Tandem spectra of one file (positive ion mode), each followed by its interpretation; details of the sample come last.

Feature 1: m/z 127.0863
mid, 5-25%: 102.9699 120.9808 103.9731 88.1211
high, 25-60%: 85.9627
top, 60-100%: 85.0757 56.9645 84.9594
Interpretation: Ion C6H11N2O+, likely [M+H]+ of C6H10N2O; structure open. Much of the strong signal is not assigned to this ion. The spectrum may be mixed. tR 890 s. Collision energy 35.

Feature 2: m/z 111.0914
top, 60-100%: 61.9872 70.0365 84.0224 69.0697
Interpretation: Tentative composition C6H11N2+. Much of the strong signal is not assigned to this ion. tR 891 s. Collision energy 35.

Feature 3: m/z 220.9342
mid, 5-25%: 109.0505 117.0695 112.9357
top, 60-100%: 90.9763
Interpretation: Reads as inorganic or metal-containing ion. tR 894 s. Collision energy 35.

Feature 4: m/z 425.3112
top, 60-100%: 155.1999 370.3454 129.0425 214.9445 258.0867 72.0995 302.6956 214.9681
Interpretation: Tentative composition C21H45O8+. A better scan would help confirm this. Much of the strong signal is not assigned to this ion. tR 894 s. Collision energy 35.

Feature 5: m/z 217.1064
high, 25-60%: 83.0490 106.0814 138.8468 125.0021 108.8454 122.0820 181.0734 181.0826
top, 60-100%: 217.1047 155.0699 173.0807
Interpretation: Tentative composition C10H17O5+. A better scan would help confirm this. tR 896 s. Collision energy 35.

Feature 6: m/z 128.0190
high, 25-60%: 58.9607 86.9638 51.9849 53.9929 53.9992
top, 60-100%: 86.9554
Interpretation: Reads as inorganic or metal-containing ion. A better scan would help confirm this. tR 897 s. Collision energy 35.

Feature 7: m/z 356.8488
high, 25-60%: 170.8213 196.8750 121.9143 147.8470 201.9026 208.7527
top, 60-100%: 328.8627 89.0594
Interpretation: Reads as inorganic or metal-containing ion. tR 897 s. Collision energy 35.

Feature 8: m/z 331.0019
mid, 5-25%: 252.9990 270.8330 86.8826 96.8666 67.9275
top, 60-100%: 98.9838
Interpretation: Reads as inorganic or metal-containing ion. tR 898 s. Collision energy 35.

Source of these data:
Acquired on: Obitrap ID-X Tribrid
Study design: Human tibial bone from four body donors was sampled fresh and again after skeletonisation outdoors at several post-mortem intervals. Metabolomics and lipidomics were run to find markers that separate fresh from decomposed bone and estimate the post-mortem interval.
Run type: blank
Method: HILIC, positive ESI, metabolomics
Project: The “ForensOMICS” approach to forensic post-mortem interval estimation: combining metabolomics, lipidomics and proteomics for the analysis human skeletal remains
